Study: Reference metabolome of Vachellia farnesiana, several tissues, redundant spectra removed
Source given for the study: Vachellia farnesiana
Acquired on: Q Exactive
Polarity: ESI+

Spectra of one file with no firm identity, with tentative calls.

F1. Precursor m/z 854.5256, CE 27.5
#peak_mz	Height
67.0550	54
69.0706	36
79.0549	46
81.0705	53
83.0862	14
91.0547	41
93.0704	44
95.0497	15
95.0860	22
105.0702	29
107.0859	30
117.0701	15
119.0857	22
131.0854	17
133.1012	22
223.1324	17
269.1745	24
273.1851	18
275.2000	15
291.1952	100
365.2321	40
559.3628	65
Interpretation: Low-mass fragments fit 133.1012 C10H13+, 131.0854 C10H11+, 119.0857 C9H11+, 117.0701 C9H9+, 107.0859 C8H11+, 105.0702 C8H9+, 95.0860 C7H11+, 95.0497 C6H7O+, 93.0704 C7H9+, 91.0547 C7H7+. Possible markers: 91.0547 (benzyl or tropylium).

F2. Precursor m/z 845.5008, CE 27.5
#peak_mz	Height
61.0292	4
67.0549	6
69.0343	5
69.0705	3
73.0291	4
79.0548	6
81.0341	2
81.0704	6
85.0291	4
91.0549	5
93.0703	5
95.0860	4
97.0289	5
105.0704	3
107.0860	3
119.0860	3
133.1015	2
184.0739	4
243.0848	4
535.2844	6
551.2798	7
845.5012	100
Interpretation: Low-mass fragments fit 133.1015 C10H13+, 119.0860 C9H11+, 107.0860 C8H11+, 105.0704 C8H9+, 97.0289 C5H5O2+, 95.0860 C7H11+, 93.0703 C7H9+, 81.0704 C6H9+, 79.0548 C6H7+.

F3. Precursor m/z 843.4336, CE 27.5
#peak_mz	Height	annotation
61.0292	5	C2H5O2+
67.0550	7	C5H7+
69.0342	4
73.0291	4
79.0548	3
81.0342	5	C5H5O+
81.0704	3
85.0290	5	C4H5O2+
91.0394	3
91.0548	3
97.0288	4	C5H5O2+
109.1014	7	C8H13+
184.0733	4
283.1520	6	C13H24NaO5+
413.1779	15	C18H30NaO9+
501.2303	18	C22H38NaO11+
529.2245	4
673.3398	100	C31H54NaO14+
674.3416	3
701.3717	4	C33H58NaO14+
729.3631	4
843.4341	12	C40H68NaO17+ (precursor)
Interpretation: Ion C40H68NaO17+, likely [M+Na]+ of C40H68O17; structure open. Estimated probability 0.77.

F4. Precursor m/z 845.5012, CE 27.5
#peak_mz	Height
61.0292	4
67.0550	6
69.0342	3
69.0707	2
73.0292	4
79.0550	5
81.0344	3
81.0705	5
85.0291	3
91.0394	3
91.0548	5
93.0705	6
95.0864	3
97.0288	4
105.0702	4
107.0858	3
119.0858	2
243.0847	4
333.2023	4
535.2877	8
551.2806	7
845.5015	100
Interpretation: Low-mass fragments fit 119.0858 C9H11+, 107.0858 C8H11+, 105.0702 C8H9+, 97.0288 C5H5O2+, 91.0548 C7H7+, 91.0394 C3H7O3+. Possible markers: 91.0548 (benzyl or tropylium).

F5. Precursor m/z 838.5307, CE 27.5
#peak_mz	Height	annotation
67.0550	60	C5H7+
69.0707	32	C5H9+
79.0550	65	C6H7+
81.0705	57	C6H9+
91.0548	56	C7H7+
93.0705	42	C7H9+
95.0498	19	C6H7O+
95.0862	32	C7H11+
105.0703	52	C8H9+
107.0860	28	C8H11+
109.1017	21	C8H13+
117.0701	25	C9H9+
119.0857	44	C9H11+
131.0856	26	C10H11+
133.1014	30	C10H13+
145.1015	22	C11H13+
147.1166	24	C11H15+
259.2055	37	C18H27O+
291.1954	100	C18H27O3+
333.2427	36	C21H33O3+
365.2305	33
623.4285	40
Interpretation: Tentative composition C45H76NO13+. Estimated probability 0.56.

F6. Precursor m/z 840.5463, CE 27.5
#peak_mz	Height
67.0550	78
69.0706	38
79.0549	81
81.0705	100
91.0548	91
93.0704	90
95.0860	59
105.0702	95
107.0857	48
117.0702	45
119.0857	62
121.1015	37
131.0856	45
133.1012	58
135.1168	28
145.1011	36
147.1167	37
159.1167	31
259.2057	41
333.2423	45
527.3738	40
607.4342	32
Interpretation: Low-mass fragments fit 159.1167 C12H15+, 147.1167 C11H15+, 145.1011 C11H13+, 135.1168 C10H15+, 133.1012 C10H13+, 131.0856 C10H11+, 121.1015 C9H13+, 119.0857 C9H11+, 117.0702 C9H9+, 107.0857 C8H11+, 105.0702 C8H9+, 95.0860 C7H11+, 93.0704 C7H9+, 91.0548 C7H7+. Possible markers: 91.0548 (benzyl or tropylium).

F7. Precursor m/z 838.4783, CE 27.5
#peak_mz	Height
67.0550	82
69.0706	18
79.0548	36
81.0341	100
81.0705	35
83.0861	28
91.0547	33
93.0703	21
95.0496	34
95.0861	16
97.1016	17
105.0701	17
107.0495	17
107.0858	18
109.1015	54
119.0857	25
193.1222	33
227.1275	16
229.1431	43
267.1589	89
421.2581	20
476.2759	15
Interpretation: Low-mass fragments fit 119.0857 C9H11+, 109.1015 C8H13+, 107.0858 C8H11+, 107.0495 C7H7O+, 105.0701 C8H9+, 97.1016 C7H13+, 95.0861 C7H11+, 95.0496 C6H7O+, 93.0703 C7H9+, 91.0547 C7H7+, 83.0861 C6H11+. Possible markers: 91.0547 (benzyl or tropylium).

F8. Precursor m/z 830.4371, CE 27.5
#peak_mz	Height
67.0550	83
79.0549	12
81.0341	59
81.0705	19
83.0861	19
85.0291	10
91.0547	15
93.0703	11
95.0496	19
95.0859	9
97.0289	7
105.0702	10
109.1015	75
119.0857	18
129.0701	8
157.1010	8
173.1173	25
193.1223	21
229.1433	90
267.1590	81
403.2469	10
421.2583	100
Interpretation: Low-mass fragments fit 173.1173 C9H17O3+, 157.1010 C12H13+, 129.0701 C10H9+, 119.0857 C9H11+, 109.1015 C8H13+, 105.0702 C8H9+, 97.0289 C5H5O2+, 95.0859 C7H11+, 95.0496 C6H7O+, 93.0703 C7H9+, 91.0547 C7H7+. Possible markers: 91.0547 (benzyl or tropylium).

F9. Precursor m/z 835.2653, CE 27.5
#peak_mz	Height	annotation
67.0550	3
69.0343	2
81.0342	4	C5H5O+
85.0290	4
97.0289	2
109.0287	3
109.1015	6	C8H13+
121.0286	5	C7H5O2+
127.0391	4	C6H7O3+
137.0961	13	C9H13O+
153.0182	2
165.0911	11	C10H13O2+
287.0548	100	C15H11O6+
288.0585	2
327.1438	3
Interpretation: Tentative composition C39H47O20+. Estimated probability 0.75.

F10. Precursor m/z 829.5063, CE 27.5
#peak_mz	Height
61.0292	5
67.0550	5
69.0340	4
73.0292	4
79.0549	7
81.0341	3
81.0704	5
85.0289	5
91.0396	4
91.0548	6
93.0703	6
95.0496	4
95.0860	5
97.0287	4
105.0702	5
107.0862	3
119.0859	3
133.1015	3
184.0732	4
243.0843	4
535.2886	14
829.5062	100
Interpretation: Low-mass fragments fit 133.1015 C10H13+, 119.0859 C9H11+, 105.0702 C8H9+, 97.0287 C5H5O2+, 95.0860 C7H11+, 95.0496 C6H7O+, 93.0703 C7H9+, 91.0548 C7H7+, 85.0289 C4H5O2+, 81.0704 C6H9+, 69.0340 C4H5O+. Possible markers: 91.0548 (benzyl or tropylium).

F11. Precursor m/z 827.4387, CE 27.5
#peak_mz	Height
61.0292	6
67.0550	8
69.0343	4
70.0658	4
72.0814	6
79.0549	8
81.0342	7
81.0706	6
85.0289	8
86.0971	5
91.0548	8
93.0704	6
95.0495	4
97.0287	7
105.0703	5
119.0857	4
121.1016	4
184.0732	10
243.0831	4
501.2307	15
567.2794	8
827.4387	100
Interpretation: Low-mass fragments fit 121.1016 C9H13+, 119.0857 C9H11+, 105.0703 C8H9+, 97.0287 C5H5O2+, 95.0495 C6H7O+, 93.0704 C7H9+, 91.0548 C7H7+, 85.0289 C4H5O2+. Possible markers: 91.0548 (benzyl or tropylium).

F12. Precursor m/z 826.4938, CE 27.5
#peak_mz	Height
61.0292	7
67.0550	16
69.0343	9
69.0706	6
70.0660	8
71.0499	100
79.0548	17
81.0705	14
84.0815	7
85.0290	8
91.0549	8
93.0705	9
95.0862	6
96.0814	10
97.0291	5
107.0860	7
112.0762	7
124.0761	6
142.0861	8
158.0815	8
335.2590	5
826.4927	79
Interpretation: Low-mass fragments fit 158.0815 C7H12NO3+, 142.0861 C7H12NO2+, 124.0761 C7H10NO+, 112.0762 C6H10NO+, 107.0860 C8H11+, 85.0290 C4H5O2+.

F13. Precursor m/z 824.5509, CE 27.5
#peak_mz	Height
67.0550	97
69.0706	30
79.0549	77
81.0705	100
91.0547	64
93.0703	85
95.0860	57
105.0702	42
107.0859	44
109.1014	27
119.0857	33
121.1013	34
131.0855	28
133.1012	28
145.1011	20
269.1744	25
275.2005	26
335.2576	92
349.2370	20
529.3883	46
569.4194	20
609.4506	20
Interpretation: Low-mass fragments fit 145.1011 C11H13+, 133.1012 C10H13+, 131.0855 C10H11+, 121.1013 C9H13+, 119.0857 C9H11+, 109.1014 C8H13+, 107.0859 C8H11+, 105.0702 C8H9+, 95.0860 C7H11+, 93.0703 C7H9+, 91.0547 C7H7+. Possible markers: 91.0547 (benzyl or tropylium).

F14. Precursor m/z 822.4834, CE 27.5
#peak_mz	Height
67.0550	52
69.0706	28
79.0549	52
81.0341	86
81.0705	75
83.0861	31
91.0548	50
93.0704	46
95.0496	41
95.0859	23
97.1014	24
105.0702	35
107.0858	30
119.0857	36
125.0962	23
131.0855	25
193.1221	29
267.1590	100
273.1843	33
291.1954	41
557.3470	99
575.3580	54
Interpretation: Low-mass fragments fit 131.0855 C10H11+, 125.0962 C8H13O+, 119.0857 C9H11+, 107.0858 C8H11+, 105.0702 C8H9+, 97.1014 C7H13+, 95.0859 C7H11+, 95.0496 C6H7O+, 93.0704 C7H9+, 91.0548 C7H7+. Possible markers: 91.0548 (benzyl or tropylium).

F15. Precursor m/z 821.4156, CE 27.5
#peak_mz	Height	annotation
57.0344	20	C3H5O+
61.0292	71	C2H5O2+
67.0550	28	C5H7+
69.0342	29	C4H5O+
73.0291	21	C3H5O2+
79.0549	19	C6H7+
81.0342	23	C5H5O+
81.0705	32	C6H9+
85.0290	100	C4H5O2+
91.0395	53	C3H7O3+
91.0547	14	C7H7+
93.0704	20	C7H9+
95.0860	23	C7H11+
97.0289	73	C5H5O2+
99.0445	14	C5H7O2+
107.0859	13	C8H11+
109.0287	13	C6H5O2+
127.0391	37	C6H7O3+
145.0495	28	C6H9O4+
163.0601	18	C6H11O5+
261.2214	17	C18H29O+
335.2579	48	C21H35O3+
Interpretation: Tentative composition C39H65O18+. Estimated probability 0.56.

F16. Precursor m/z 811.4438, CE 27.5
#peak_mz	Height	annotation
61.0292	5	C2H5O2+
67.0549	5	C5H7+
69.0342	4	C4H5O+
69.0706	3	C5H9+
73.0292	3	C3H5O2+
79.0548	5	C6H7+
81.0341	4	C5H5O+
81.0705	5	C6H9+
85.0290	5	C4H5O2+
91.0395	2	C3H7O3+
91.0547	5	C7H7+
93.0704	5	C7H9+
97.0288	5	C5H5O2+
105.0702	3	C8H9+
107.0860	3	C8H11+
184.0733	4	C9H12O4+•
243.0836	4	C9H16NaO6+
283.0626	2
283.1515	4	C13H24NaO5+
501.2304	14	C22H38NaO11+
551.2834	7	C27H44NaO10+
811.4443	100	C40H68NaO15+ (precursor)
Interpretation: Tentative composition C40H68NaO15+. Estimated probability 0.56.

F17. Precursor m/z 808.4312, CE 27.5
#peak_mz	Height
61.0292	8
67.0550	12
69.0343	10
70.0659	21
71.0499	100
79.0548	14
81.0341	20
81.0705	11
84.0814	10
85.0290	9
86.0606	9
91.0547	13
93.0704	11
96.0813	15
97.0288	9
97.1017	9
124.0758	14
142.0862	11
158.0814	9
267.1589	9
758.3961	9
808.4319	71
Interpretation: Low-mass fragments fit 158.0814 C7H12NO3+, 142.0862 C7H12NO2+, 124.0758 C7H10NO+, 97.1017 C7H13+, 97.0288 C5H5O2+, 96.0813 C6H10N+, 93.0704 C7H9+, 91.0547 C7H7+, 86.0606 C4H8NO+, 85.0290 C4H5O2+, 81.0705 C6H9+.

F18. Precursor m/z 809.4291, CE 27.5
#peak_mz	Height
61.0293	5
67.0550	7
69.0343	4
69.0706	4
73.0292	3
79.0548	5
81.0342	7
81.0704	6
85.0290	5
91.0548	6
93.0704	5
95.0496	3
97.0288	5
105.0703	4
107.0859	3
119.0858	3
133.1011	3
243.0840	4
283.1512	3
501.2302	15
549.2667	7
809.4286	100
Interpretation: Low-mass fragments fit 133.1011 C10H13+, 119.0858 C9H11+, 107.0859 C8H11+, 105.0703 C8H9+, 97.0288 C5H5O2+, 95.0496 C6H7O+, 93.0704 C7H9+, 91.0548 C7H7+, 85.0290 C4H5O2+, 81.0704 C6H9+, 79.0548 C6H7+. Possible markers: 91.0548 (benzyl or tropylium).

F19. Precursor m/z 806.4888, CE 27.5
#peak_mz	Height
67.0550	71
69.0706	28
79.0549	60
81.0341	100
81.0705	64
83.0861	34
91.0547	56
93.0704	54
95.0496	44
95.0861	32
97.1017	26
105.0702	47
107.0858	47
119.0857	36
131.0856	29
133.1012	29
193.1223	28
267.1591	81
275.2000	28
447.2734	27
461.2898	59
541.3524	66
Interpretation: Low-mass fragments fit 133.1012 C10H13+, 131.0856 C10H11+, 119.0857 C9H11+, 107.0858 C8H11+, 105.0702 C8H9+, 97.1017 C7H13+, 95.0861 C7H11+, 95.0496 C6H7O+, 93.0704 C7H9+, 91.0547 C7H7+. Possible markers: 91.0547 (benzyl or tropylium).

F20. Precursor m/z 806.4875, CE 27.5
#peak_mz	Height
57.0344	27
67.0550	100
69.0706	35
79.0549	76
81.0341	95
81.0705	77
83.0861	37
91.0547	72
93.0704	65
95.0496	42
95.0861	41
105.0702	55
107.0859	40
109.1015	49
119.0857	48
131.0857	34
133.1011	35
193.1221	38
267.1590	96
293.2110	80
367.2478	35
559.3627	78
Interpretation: Low-mass fragments fit 133.1011 C10H13+, 131.0857 C10H11+, 119.0857 C9H11+, 109.1015 C8H13+, 107.0859 C8H11+, 105.0702 C8H9+, 95.0861 C7H11+, 95.0496 C6H7O+, 93.0704 C7H9+, 91.0547 C7H7+, 83.0861 C6H11+. Possible markers: 91.0547 (benzyl or tropylium).

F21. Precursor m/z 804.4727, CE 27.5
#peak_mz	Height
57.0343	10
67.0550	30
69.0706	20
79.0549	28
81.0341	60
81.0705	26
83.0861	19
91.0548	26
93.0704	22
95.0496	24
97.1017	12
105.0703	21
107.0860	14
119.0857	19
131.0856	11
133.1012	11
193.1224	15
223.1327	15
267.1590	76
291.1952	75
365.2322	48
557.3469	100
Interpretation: Low-mass fragments fit 133.1012 C10H13+, 131.0856 C10H11+, 119.0857 C9H11+, 107.0860 C8H11+, 105.0703 C8H9+, 97.1017 C7H13+, 95.0496 C6H7O+, 93.0704 C7H9+, 91.0548 C7H7+. Possible markers: 91.0548 (benzyl or tropylium).

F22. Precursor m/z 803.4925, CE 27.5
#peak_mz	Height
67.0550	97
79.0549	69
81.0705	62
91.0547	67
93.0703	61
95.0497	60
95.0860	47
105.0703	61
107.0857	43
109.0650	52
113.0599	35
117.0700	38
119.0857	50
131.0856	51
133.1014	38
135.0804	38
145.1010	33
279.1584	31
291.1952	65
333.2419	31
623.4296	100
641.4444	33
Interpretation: Neutral losses: C6H12O6 to 623.4296. Low-mass fragments fit 145.1010 C11H13+, 135.0804 C9H11O+, 133.1014 C10H13+, 131.0856 C10H11+, 119.0857 C9H11+, 117.0700 C9H9+, 113.0599 C6H9O2+, 109.0650 C7H9O+, 107.0857 C8H11+, 105.0703 C8H9+, 95.0860 C7H11+, 95.0497 C6H7O+, 93.0703 C7H9+, 91.0547 C7H7+. Possible markers: 91.0547 (benzyl or tropylium).
